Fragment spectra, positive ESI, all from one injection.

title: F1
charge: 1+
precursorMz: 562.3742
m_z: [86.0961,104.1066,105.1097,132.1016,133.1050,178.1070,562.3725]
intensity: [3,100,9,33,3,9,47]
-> [M+H]+ of C32H51NO7; probably LDGCC 22:6, CCC=CCC=CCC=CCC=CCC=CCC=CCCC(=O)OCC(O)COC(OCC[N+](C)(C)C)C(=O)[O-] or a near isomer. Observed at 532 s.
Ranked candidates for C32H51NO7 [M+H]+: LDGCC 22:6, CCC=CCC=CCC=CCC=CCC=CCC=CCCC(=O)OCC(O)COC(OCC[N+](C)(C)C)C(=O)[O-] (0.80); none of these (0.20)

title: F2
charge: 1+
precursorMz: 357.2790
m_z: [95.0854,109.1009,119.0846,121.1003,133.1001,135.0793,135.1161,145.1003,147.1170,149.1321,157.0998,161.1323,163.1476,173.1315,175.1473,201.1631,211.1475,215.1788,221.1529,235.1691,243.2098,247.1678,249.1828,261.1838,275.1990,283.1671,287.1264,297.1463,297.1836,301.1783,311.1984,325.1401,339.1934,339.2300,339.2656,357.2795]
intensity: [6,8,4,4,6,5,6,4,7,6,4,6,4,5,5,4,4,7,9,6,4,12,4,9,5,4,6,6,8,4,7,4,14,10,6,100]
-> Ion formula C24H37O2+; adduct and structure open. Observed at 533 s.

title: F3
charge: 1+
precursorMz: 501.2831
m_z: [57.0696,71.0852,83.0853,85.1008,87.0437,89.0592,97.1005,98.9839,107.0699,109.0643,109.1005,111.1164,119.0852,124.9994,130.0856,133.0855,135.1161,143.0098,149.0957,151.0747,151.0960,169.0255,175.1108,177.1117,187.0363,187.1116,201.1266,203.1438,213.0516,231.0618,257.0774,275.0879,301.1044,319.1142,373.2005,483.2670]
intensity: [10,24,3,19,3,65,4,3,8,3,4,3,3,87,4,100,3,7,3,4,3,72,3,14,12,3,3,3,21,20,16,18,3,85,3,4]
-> Ion formula probably C27H42NaO7+. This scan alone may not settle the call. Observed at 534 s.

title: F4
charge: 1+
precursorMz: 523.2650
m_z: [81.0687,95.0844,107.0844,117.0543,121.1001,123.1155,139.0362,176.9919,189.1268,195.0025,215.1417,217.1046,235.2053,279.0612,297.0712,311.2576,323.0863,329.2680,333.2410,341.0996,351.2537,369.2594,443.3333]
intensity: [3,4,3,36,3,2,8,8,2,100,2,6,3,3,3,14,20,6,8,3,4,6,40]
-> Ion C22H45NaO10P+, likely [M+Na]+ of C22H45O10P; structure open. This scan alone may not settle the call. Observed at 536 s.

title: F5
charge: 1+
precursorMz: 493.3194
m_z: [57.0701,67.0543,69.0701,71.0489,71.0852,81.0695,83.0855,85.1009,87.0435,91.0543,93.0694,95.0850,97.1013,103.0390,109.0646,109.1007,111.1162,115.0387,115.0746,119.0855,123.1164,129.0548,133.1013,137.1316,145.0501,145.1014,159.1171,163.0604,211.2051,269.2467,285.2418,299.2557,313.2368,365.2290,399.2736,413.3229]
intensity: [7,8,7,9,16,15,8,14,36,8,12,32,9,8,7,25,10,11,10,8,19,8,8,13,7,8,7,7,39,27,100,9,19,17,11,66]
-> By mass alone: 109.1007 C8H13+, 95.0850 C7H11+, 87.0435 C4H7O2+. Observed at 538 s.

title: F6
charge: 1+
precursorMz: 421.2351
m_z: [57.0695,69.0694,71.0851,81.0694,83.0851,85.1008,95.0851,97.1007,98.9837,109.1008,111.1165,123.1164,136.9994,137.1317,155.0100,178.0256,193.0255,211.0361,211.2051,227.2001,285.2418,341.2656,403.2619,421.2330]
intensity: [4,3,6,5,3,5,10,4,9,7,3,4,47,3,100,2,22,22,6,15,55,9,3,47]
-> Likely the lipid LPG 14:0 (C20H41O9P, [M+H-2H2O]+). Observed at 542 s.

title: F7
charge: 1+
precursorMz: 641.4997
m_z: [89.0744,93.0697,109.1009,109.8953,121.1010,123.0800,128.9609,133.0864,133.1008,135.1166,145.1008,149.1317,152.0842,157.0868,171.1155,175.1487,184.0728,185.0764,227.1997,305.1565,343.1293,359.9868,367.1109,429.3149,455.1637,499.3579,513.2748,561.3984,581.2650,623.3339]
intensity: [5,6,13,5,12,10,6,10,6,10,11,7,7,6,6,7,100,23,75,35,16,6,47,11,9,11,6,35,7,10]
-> By mass alone: 145.1008 C11H13+, 121.1010 C9H13+, 109.1009 C8H13+. Observed at 543 s.

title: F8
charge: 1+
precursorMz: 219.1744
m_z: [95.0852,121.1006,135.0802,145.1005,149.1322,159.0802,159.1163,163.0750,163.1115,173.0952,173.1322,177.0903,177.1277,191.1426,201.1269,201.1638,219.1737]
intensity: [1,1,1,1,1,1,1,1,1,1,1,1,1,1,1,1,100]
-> Neutral losses: H2O to 201.1638, C2H4 to 191.1426, C3H6 to 177.1277, C2H6O to 173.1322. Ion formula C15H23O+; adduct and structure open. Observed at 548 s.

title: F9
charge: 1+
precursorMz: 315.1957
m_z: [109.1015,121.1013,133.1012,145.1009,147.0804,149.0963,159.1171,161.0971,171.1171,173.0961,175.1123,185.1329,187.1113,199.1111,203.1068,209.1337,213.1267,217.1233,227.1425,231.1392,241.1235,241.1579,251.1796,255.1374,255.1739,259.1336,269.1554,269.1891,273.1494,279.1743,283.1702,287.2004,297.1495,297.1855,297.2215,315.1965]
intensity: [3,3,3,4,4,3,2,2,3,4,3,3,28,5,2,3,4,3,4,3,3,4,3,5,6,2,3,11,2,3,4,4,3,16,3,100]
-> Neutral losses: CO to 287.2004, 2 H2O to 279.1743, CH2O2 to 269.1891, C2H4O2 to 255.1739. By mass alone: 145.1009 C11H13+, 133.1012 C10H13+. Observed at 550 s.

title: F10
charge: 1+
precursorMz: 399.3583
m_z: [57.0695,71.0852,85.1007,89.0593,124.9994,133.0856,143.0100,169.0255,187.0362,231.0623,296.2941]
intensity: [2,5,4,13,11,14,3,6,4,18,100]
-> [M+H]+ of C23H46N2O3; probably pendecamaine, CCCCCCCCCCCCCCCC(=O)NCCC[N+](C)(C)CC(=O)[O-] or a near isomer. Observed at 552 s.
Ranked candidates for C23H46N2O3 [M+H]+: pendecamaine, CCCCCCCCCCCCCCCC(=O)NCCC[N+](C)(C)CC(=O)[O-] (0.77); none of these (0.23)

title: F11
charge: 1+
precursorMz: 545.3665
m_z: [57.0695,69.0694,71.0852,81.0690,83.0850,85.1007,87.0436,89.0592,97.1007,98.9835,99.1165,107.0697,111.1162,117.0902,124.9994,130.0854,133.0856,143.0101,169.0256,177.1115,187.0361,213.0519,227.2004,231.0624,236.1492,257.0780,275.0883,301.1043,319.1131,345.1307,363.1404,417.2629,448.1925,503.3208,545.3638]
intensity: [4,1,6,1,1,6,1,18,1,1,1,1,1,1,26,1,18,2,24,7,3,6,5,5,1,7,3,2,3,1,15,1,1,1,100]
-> Ion formula probably C27H54NaO9+. This ion alone may not settle the call. Observed at 552 s.

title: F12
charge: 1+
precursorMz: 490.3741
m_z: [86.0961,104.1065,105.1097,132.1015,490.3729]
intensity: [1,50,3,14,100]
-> [M+H]+ of C26H51NO7; probably LDGCC 16:0, CCCCCCCCCCCCCCCC(=O)OCC(O)COC(OCC[N+](C)(C)C)C(=O)[O-] or a near isomer. Observed at 553 s.
Ranked candidates for C26H51NO7 [M+H]+: LDGCC 16:0, CCCCCCCCCCCCCCCC(=O)OCC(O)COC(OCC[N+](C)(C)C)C(=O)[O-] (0.84); none of these (0.16)

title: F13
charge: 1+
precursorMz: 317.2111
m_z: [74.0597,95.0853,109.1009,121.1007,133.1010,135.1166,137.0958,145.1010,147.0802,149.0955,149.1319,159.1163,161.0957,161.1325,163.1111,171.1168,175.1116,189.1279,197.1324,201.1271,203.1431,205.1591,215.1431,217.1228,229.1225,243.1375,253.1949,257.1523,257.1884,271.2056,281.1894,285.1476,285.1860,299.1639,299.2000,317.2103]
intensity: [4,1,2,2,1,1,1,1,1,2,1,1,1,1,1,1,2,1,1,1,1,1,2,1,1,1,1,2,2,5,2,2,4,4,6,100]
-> Neutral losses: H2O to 299.2000, 2 H2O to 281.1894, CH2O2 to 271.2056, C2H4O2 to 257.1884. Ion C20H29O3+, likely [M+H]+ of C20H28O3; structure open. Observed at 553 s.

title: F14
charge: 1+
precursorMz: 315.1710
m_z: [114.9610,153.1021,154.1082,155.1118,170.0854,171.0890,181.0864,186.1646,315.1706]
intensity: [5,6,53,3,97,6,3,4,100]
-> By mass alone: 154.1082 C6H12N5+, 153.1021 C8H13N2O+. Observed at 557 s.

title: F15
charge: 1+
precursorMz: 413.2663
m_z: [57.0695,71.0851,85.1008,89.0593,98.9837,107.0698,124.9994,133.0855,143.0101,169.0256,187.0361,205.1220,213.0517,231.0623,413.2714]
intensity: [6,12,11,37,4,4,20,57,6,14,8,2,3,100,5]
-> Tentatively 2-[2-(2-tridecoxyethoxy)ethoxy]ethyl dihydrogen phosphate, CCCCCCCCCCCCCOCCOCCOCCOP(=O)(O)O or a related isomer (C19H41O7P, [M+H]+). Observed at 557 s.
Ranked candidates for C19H41O7P [M+H]+: 2-[2-(2-tridecoxyethoxy)ethoxy]ethyl dihydrogen phosphate, CCCCCCCCCCCCCOCCOCCOCCOP(=O)(O)O (0.37); CC(C)CCCCCCCCCCOCCOCCOCCOP(=O)(O)O (0.23); CCCCCCCCCCCCCOP(=O)(O)OCCOCCOCCO (0.03); none of these (0.37)

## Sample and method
Source given for the study: environmental samples
Acquired on: LTQ Orbitrap Elite
Sample: method: LC-MS/MS positive mode, LTQ Orbitrap Elite; latitude and longitude as deposited: 32.63 N, 117.14 W; material: seawater or river water; extract: PPL solid-phase extraction; setting: surf zone
Data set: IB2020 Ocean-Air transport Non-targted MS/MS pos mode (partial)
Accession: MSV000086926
